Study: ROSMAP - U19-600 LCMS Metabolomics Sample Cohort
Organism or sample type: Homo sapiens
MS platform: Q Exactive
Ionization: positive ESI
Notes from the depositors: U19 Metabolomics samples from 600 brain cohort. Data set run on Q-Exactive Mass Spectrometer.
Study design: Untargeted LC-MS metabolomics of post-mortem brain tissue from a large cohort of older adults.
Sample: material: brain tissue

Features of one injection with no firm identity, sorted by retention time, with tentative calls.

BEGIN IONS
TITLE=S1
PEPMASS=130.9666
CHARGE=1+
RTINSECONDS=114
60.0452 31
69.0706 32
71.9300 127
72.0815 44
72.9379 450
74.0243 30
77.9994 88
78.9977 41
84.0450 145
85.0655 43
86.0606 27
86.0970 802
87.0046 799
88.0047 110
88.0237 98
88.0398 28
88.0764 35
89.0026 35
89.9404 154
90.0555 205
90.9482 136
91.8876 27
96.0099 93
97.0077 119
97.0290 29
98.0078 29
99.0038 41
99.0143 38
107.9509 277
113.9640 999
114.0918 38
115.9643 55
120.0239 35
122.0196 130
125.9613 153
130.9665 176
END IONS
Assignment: Reads as iron adduct ion (FeC2H5NO2+).

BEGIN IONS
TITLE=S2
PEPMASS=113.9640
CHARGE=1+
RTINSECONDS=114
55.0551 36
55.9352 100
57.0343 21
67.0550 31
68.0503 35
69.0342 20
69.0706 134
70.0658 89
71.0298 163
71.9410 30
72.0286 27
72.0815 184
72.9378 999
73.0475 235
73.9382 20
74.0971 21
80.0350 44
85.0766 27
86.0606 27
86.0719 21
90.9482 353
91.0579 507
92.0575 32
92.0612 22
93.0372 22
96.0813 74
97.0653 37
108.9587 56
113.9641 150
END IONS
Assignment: Reads as iron adduct ion (FeC2H4NO+).

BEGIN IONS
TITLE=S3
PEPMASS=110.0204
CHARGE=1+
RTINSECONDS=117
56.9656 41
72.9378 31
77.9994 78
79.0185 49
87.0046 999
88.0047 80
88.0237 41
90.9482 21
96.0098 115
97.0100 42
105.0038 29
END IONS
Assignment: Reads as magnesium adduct ion (MgC2H4N3O+). This scan alone may not settle the call.

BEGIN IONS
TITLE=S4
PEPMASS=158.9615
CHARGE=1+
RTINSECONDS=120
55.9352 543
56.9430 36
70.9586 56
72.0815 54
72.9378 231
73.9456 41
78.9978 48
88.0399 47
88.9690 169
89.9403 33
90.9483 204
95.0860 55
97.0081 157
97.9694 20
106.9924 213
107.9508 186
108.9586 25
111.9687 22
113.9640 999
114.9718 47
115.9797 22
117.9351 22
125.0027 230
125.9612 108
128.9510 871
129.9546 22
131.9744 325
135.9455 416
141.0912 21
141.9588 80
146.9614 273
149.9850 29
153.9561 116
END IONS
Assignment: Likely inorganic or metal-containing ion.

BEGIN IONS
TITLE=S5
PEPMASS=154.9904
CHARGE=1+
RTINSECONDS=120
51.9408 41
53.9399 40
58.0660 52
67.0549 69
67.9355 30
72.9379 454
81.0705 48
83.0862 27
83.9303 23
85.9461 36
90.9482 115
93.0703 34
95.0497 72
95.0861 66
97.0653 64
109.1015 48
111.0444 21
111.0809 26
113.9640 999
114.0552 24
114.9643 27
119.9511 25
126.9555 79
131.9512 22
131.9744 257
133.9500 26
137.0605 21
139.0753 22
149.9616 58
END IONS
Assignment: Likely inorganic or metal-containing ion.

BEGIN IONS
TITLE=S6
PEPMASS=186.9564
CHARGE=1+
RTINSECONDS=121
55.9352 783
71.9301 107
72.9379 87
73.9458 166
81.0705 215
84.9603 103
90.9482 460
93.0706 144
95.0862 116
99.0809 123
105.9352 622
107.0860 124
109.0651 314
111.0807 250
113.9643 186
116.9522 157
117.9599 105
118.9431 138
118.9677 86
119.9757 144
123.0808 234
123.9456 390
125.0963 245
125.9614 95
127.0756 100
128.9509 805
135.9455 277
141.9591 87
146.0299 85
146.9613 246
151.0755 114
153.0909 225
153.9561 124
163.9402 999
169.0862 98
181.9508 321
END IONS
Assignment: Likely inorganic or metal-containing ion.

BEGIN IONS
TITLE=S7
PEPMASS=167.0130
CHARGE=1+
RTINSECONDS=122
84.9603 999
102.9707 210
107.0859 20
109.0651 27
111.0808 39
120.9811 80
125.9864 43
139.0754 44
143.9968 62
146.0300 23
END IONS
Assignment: Likely inorganic or metal-containing ion.

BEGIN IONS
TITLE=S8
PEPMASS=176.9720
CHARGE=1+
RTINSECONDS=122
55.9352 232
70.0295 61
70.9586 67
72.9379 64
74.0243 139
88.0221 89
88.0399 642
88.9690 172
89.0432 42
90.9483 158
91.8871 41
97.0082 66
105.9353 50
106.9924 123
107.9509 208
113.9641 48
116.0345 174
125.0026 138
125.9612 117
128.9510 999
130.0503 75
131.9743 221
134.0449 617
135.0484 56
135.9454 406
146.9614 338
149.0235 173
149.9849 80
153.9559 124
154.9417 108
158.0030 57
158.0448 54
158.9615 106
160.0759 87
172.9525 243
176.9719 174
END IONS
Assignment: Likely inorganic or metal-containing ion.

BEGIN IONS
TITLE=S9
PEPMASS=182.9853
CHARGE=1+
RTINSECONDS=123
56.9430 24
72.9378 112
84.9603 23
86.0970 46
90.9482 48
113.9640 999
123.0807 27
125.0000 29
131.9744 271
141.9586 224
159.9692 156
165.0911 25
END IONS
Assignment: Likely inorganic or metal-containing ion.

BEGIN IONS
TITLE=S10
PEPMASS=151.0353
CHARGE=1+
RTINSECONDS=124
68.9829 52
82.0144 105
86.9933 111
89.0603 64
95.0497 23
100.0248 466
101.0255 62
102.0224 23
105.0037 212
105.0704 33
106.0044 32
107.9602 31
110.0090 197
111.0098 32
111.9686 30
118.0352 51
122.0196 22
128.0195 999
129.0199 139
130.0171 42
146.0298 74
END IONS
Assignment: Reads as magnesium adduct ion (MgC5H7N2O2+).

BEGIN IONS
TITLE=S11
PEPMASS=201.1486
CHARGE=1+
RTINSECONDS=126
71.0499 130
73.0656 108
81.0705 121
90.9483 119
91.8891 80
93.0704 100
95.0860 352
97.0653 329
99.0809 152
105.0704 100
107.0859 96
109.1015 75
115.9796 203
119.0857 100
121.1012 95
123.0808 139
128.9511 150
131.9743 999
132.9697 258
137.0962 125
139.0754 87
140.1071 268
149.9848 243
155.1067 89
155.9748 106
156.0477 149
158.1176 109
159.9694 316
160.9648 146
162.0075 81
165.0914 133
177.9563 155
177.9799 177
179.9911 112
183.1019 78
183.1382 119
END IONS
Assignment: Ion C11H21O3+, likely [M+H]+ of C11H20O3; structure open. Much of the strong signal is not assigned to this ion.

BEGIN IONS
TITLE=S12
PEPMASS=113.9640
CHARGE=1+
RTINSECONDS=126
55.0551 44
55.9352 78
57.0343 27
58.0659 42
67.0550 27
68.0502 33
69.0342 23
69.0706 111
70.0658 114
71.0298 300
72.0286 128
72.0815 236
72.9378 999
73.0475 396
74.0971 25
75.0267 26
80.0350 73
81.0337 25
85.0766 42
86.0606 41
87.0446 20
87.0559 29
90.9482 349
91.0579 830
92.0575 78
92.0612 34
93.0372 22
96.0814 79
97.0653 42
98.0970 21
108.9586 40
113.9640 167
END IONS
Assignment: Reads as iron adduct ion (FeC2H4NO+).

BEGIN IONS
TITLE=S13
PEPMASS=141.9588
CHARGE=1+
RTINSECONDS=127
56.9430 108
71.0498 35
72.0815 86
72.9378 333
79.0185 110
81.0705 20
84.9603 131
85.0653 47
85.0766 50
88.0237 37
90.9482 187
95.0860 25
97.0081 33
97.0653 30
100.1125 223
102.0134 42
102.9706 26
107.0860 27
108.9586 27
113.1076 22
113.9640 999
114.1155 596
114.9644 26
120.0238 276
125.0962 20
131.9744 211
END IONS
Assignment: Likely inorganic or metal-containing ion.

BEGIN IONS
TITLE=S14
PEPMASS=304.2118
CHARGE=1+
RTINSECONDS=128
69.0706 30
70.0658 66 C4H8N+
84.0450 270 C4H6NO+
86.0970 94 C5H12N+
88.0399 366 C3H6NO2+
90.9773 67
97.0651 31
99.0445 28
102.0553 262 C4H8NO2+
107.0859 32
111.0812 37
111.1171 35
125.0600 41 C7H9O2+
130.0500 571 C5H8NO3+
131.0534 37
141.0912 41 C8H13O2+
142.9481 35
143.1069 37
148.0604 999 C5H10NO4+
158.0448 98 C6H8NO4+
165.0910 39
203.9614 44
207.1385 43 C13H19O2+ (C2H11NO3 lost)
209.1174 45 C12H17O3+ (C3H13NO2 lost)
223.1329 53 C13H19O3+ (C2H11NO2 lost)
225.1491 42 C13H21O3+ (C2H9NO2 lost)
251.1279 62
253.8809 78
269.1387 40
299.8088 32
END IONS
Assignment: Ion C15H30NO5+, likely [M+H]+ of C15H29NO5; structure open.

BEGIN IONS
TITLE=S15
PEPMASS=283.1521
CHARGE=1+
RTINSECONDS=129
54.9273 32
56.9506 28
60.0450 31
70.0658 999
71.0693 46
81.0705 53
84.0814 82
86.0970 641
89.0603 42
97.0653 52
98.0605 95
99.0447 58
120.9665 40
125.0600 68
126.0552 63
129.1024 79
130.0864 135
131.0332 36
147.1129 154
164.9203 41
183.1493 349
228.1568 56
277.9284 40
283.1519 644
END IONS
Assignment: Fragments with one fitting formula: 147.1129 C6H15N2O2+, 130.0864 C6H12NO2+, 129.1024 C6H13N2O+, 99.0447 C5H7O2+, 98.0605 C5H8NO+, 97.0653 C6H9O+, 86.0970 C5H12N+, 84.0814 C5H10N+, 81.0705 C6H9+.
